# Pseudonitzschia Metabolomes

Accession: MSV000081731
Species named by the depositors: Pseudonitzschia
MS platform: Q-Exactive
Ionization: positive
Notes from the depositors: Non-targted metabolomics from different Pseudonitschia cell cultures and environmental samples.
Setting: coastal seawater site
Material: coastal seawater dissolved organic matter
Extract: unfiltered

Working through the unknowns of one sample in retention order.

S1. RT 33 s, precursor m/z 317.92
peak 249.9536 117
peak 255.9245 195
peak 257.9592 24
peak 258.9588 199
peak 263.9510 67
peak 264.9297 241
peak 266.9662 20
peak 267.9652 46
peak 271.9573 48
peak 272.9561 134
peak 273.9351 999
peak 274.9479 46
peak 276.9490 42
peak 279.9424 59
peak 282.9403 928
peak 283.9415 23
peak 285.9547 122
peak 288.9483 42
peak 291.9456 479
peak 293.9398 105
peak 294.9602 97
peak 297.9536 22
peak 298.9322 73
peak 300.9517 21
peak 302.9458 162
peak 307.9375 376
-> Likely inorganic or metal-containing ion.

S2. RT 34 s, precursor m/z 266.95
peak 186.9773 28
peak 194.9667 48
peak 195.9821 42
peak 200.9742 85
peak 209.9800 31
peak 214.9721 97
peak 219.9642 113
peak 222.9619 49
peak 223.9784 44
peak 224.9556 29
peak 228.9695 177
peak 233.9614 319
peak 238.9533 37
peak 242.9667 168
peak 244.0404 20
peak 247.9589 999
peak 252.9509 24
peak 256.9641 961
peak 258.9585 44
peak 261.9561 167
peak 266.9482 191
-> Likely inorganic or metal-containing ion.

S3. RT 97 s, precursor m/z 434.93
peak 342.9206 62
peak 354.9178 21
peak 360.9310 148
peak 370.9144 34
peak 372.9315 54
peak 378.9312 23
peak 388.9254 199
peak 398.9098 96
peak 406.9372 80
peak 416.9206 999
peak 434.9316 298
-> Likely inorganic or metal-containing ion.

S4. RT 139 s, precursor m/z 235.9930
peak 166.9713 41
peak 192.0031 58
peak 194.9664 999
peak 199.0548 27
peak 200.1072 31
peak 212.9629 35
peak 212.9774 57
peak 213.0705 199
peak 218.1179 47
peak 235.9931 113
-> Likely inorganic or metal-containing ion.

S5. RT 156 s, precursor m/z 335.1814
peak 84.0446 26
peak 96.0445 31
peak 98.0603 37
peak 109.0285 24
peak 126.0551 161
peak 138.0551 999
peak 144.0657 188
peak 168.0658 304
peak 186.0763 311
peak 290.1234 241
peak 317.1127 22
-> By mass alone: 144.0657 C6H10NO3+, 126.0551 C6H8NO2+. No confident formula. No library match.

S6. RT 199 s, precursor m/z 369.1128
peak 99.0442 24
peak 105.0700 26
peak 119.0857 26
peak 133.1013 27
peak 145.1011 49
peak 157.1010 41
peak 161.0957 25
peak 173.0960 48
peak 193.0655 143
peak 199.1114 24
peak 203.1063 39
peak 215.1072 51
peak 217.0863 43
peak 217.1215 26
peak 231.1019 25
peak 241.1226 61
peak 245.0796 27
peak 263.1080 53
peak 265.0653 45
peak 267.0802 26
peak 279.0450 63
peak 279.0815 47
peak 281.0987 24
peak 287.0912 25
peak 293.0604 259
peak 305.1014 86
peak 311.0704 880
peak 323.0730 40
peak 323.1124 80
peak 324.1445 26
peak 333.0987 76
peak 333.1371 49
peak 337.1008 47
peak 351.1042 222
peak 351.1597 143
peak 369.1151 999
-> By mass alone: 145.1011 C11H13+. No confident formula. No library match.

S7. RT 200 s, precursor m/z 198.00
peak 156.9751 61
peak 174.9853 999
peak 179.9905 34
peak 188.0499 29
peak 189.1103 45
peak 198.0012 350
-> Likely inorganic or metal-containing ion.

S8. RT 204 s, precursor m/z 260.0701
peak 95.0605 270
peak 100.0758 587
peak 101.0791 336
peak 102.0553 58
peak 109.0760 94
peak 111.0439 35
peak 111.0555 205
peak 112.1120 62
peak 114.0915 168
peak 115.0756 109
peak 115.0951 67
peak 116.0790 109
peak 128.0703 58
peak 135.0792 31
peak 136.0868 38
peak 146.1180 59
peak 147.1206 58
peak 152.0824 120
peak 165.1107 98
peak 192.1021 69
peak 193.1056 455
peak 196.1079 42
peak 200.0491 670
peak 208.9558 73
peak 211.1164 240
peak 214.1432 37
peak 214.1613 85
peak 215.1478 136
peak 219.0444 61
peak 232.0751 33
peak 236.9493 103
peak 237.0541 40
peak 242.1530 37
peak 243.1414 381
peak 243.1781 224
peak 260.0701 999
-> By mass alone: 152.0824 C7H10N3O+, 136.0868 C7H10N3+, 128.0703 C6H10NO2+, 115.0756 C6H11O2+, 114.0915 C6H12NO+, 112.1120 C7H14N+, 111.0555 C5H7N2O+, 111.0439 C6H7O2+, 109.0760 C6H9N2+, 102.0553 C4H8NO2+, 100.0758 C5H10NO+, 95.0605 C5H7N2+. No confident formula. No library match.

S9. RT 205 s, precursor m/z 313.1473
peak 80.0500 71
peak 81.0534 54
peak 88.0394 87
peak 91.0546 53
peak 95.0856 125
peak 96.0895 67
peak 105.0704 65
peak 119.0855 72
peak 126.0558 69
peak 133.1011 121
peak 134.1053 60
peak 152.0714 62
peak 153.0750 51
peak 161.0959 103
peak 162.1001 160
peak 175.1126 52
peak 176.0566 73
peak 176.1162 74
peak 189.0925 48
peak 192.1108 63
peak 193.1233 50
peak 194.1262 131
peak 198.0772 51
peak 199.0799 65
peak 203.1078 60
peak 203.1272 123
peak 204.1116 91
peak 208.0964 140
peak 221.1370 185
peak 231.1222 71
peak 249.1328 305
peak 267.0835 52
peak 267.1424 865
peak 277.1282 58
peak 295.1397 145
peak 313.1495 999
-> Ion formula C15H22NO6+; adduct and structure open. What was isolated is the M+1 isotope of that ion.

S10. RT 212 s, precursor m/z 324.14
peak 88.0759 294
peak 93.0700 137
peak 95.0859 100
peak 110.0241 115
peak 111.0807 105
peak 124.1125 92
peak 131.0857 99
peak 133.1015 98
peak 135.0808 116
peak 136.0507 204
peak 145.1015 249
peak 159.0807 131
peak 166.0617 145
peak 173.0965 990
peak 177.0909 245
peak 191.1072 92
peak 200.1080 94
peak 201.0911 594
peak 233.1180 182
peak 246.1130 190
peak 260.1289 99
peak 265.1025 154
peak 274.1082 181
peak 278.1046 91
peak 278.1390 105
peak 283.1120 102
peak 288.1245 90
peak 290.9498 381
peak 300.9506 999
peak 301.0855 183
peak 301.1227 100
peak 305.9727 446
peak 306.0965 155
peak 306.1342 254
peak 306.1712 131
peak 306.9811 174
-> By mass alone: 135.0808 C9H11O+, 131.0857 C10H11+, 124.1125 C8H14N+, 111.0807 C7H11O+, 110.0241 C5H4NO2+, 95.0859 C7H11+, 93.0700 C7H9+, 88.0759 C4H10NO+. No confident formula. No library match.

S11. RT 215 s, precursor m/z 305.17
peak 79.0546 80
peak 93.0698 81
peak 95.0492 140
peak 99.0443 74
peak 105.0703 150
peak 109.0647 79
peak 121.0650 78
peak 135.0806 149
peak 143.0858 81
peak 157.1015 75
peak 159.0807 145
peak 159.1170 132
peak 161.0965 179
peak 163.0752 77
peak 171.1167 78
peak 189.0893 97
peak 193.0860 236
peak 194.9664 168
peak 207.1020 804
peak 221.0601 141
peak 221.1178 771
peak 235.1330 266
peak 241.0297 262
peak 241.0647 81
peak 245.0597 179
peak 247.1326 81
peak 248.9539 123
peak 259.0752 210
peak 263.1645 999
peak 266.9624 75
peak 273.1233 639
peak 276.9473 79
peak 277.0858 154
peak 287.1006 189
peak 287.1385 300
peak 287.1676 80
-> By mass alone: 171.1167 C13H15+, 159.1170 C12H15+, 157.1015 C12H13+, 143.0858 C11H11+, 135.0806 C9H11O+, 121.0650 C8H9O+, 109.0647 C7H9O+, 105.0703 C8H9+, 99.0443 C5H7O2+, 95.0492 C6H7O+, 93.0698 C7H9+, 79.0546 C6H7+. No confident formula. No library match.

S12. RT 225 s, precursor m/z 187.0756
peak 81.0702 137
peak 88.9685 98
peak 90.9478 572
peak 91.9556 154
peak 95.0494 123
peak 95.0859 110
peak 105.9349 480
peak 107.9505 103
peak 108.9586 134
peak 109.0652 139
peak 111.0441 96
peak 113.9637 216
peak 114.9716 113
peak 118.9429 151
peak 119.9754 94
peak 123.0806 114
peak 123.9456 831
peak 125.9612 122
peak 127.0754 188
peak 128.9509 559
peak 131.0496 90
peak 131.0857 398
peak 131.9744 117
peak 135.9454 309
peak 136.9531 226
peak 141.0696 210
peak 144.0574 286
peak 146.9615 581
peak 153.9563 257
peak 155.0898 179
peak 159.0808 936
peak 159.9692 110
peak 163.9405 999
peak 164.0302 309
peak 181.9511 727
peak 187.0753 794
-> By mass alone: 141.0696 C11H9+, 131.0857 C10H11+, 123.0806 C8H11O+, 109.0652 C7H9O+, 95.0494 C6H7O+, 81.0702 C6H9+. No confident formula. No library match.

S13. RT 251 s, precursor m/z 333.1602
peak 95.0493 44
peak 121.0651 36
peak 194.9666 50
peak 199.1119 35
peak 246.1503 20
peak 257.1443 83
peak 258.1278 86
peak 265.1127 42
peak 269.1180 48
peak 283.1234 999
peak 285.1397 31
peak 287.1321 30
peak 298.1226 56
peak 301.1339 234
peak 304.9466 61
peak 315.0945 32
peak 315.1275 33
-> No confident formula. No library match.

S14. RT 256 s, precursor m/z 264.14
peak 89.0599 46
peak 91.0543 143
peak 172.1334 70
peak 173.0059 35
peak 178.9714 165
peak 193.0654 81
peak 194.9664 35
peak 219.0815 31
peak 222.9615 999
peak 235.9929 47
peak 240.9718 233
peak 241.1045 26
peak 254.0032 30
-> By mass alone: 91.0543 C7H7+. No confident formula. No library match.

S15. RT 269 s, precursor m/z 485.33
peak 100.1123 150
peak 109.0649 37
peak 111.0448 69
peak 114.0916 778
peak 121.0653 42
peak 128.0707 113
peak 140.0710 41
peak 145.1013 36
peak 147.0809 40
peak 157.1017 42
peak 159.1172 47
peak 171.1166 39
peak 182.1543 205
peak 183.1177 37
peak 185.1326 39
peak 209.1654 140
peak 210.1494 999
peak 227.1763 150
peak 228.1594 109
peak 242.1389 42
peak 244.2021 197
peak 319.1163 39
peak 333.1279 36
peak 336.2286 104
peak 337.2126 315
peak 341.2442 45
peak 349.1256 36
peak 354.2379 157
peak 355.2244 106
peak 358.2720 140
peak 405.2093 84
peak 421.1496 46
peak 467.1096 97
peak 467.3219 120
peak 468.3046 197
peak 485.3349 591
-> By mass alone: 128.0707 C6H10NO2+, 114.0916 C6H12NO+, 100.1123 C6H14N+. No confident formula. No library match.

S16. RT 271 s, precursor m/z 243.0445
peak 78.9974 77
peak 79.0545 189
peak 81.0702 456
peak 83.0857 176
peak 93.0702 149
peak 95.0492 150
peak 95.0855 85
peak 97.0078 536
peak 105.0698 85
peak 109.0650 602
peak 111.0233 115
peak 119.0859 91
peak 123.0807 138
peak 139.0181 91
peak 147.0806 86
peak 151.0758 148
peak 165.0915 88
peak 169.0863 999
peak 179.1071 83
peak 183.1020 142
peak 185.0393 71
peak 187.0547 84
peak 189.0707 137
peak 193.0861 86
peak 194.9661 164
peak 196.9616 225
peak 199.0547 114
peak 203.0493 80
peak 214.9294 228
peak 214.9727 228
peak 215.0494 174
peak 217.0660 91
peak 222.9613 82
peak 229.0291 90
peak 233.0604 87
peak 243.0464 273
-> By mass alone: 151.0758 C9H11O2+, 123.0807 C8H11O+, 109.0650 C7H9O+, 105.0698 C8H9+, 95.0855 C7H11+, 95.0492 C6H7O+, 93.0702 C7H9+, 81.0702 C6H9+, 79.0545 C6H7+. No confident formula. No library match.
